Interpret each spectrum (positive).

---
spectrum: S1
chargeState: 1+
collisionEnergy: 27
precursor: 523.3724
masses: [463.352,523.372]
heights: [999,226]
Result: Ion C32H52NaO4+, likely [M+Na]+ of C32H52O4; structure open. A better scan would help confirm this. Eluted at 351 s.
Peak assignments: 523.372 C32H52NaO4+ (precursor); 463.352 C30H48NaO2+ loss of C2H4O2

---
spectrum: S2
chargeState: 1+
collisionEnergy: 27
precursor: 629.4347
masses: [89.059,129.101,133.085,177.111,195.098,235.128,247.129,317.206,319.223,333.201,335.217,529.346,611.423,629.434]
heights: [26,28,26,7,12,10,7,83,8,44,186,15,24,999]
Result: Candidate ion formulas, none certain: C33H61N2O9+ (97% of fragment height). Precursor loses H2O to 611.423. By mass alone: 89.059 C4H9O2+. Eluted at 352 s.

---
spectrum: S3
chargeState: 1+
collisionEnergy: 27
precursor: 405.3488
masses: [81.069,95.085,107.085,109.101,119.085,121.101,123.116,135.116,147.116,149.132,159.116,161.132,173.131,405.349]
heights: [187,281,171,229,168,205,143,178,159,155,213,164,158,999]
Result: Tentative composition C30H45+. Eluted at 352 s.
Peak assignments: 405.349 C30H45+ (precursor); 173.131 C13H17+; 161.132 C12H17+; 159.116 C12H15+; 149.132 C11H17+; 147.116 C11H15+; 135.116 C10H15+; 123.116 C9H15+; 121.101 C9H13+; 119.085 C9H11+; 109.101 C8H13+; 107.085 C8H11+; 95.085 C7H11+; 81.069 C6H9+

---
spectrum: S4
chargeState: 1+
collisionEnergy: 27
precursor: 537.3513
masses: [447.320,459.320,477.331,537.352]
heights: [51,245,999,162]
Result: Tentative composition C32H50NaO5+. Eluted at 352 s.
Ranked candidates for C32H50O5 [M+Na]+: Alisol B 23-acetate, CC(=O)OC(CC(C)C1=C2CC(O)C3C4(C)CCC(=O)C(C)(C)C4CCC3(C)C2(C)CC1)C1OC1(C)C 0.37; Integracide B, C=C(CCC(C)C1CC=C2C3=C(C(O)C(OC(C)=O)C21C)C1(C)CC(O)C(O)C(C)(C)C1CC3)C(C)C 0.09; none of these 0.54
Peak assignments: 537.352 C32H50NaO5+ (precursor); 477.331 C30H46NaO3+ loss of C2H4O2

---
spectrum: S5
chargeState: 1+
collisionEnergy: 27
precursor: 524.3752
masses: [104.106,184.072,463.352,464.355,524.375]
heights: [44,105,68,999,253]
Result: The ion is C32H52NaO4+. What was isolated is the M+1 isotope of that ion. Eluted at 353 s.

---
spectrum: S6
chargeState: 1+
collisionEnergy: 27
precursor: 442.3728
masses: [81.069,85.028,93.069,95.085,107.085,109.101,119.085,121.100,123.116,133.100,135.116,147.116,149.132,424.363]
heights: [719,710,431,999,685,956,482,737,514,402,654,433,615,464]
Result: The ion is C30H49O2+. What was isolated is the M+1 isotope of that ion. Eluted at 353 s.

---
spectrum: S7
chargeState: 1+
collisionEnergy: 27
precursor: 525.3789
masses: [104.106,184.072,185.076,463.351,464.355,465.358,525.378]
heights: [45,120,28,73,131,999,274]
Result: Tentative composition C32H52NaO4+. What was isolated is the M+2 isotope of that ion. Eluted at 353 s.

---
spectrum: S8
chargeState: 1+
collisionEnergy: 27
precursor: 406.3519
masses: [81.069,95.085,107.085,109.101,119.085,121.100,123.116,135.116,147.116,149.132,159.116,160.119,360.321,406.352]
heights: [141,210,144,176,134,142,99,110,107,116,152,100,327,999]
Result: Tentative composition C30H45+. What was isolated is the M+1 isotope of that ion. Eluted at 354 s.

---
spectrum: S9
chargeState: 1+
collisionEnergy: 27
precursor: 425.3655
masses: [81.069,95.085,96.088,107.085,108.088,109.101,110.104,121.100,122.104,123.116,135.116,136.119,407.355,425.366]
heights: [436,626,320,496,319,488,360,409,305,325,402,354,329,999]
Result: Candidate ion formulas, none certain: C26H49O4+ (57% of fragment height). Precursor loses H2O to 407.355. By mass alone: 135.116 C10H15+, 123.116 C9H15+, 121.100 C9H13+, 109.101 C8H13+, 107.085 C8H11+, 95.085 C7H11+, 81.069 C6H9+. Eluted at 354 s.

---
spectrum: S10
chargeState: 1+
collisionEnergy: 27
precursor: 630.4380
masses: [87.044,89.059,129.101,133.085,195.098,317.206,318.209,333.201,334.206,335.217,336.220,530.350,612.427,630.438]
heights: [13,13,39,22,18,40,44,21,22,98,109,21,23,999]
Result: Precursor loses H2O to 612.427. By mass alone: 89.059 C4H9O2+, 87.044 C4H7O2+. Eluted at 354 s.

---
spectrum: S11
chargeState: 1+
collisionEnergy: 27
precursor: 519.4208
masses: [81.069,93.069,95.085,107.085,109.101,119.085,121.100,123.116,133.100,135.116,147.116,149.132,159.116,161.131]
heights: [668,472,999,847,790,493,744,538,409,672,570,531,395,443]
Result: Ion C32H56NO4+, likely [M+NH4]+ of C32H52O4; structure open. What was isolated is the M+1 isotope of that ion. Eluted at 354 s.

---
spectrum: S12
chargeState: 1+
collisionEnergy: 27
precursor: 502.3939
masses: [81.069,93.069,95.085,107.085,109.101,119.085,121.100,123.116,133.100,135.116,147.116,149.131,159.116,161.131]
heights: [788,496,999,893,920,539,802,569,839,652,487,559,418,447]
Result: Tentative composition C32H53O4+. What was isolated is the M+1 isotope of that ion. Eluted at 354 s.

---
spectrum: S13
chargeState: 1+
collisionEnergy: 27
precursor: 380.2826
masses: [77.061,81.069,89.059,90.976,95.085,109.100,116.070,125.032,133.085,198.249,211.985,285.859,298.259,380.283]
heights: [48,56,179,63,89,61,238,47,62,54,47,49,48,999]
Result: By mass alone: 116.070 C5H10NO2+, 95.085 C7H11+, 89.059 C4H9O2+. Eluted at 355 s.

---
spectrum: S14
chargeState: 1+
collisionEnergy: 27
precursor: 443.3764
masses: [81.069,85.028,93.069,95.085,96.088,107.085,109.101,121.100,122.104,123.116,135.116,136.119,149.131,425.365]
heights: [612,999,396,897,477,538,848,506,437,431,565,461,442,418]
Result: Candidate ion formulas, none certain: C26H51O5+ (68% of fragment height). Precursor loses H2O to 425.365. By mass alone: 149.131 C11H17+, 135.116 C10H15+, 121.100 C9H13+, 109.101 C8H13+, 107.085 C8H11+, 95.085 C7H11+, 93.069 C7H9+, 85.028 C4H5O2+, 81.069 C6H9+. Eluted at 355 s.

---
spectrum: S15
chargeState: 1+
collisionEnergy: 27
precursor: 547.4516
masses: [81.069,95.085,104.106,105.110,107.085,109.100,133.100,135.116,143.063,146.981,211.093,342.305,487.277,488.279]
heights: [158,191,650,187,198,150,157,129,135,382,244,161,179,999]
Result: By mass alone: 135.116 C10H15+, 133.100 C10H13+, 109.100 C8H13+, 104.106 C5H14NO+, 95.085 C7H11+, 81.069 C6H9+. Eluted at 355 s.

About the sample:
Source: Helicoverpa armigera
MS platform: Thermo Fusion Tribrid Orbitrap
Run details: method: positive mode; time: mid response (12-24 h); medium: artificial diet; treatment: artificial diet with rCanPI-7 protease inhibitor; material: whole larvae; sample source: Mid
Dataset: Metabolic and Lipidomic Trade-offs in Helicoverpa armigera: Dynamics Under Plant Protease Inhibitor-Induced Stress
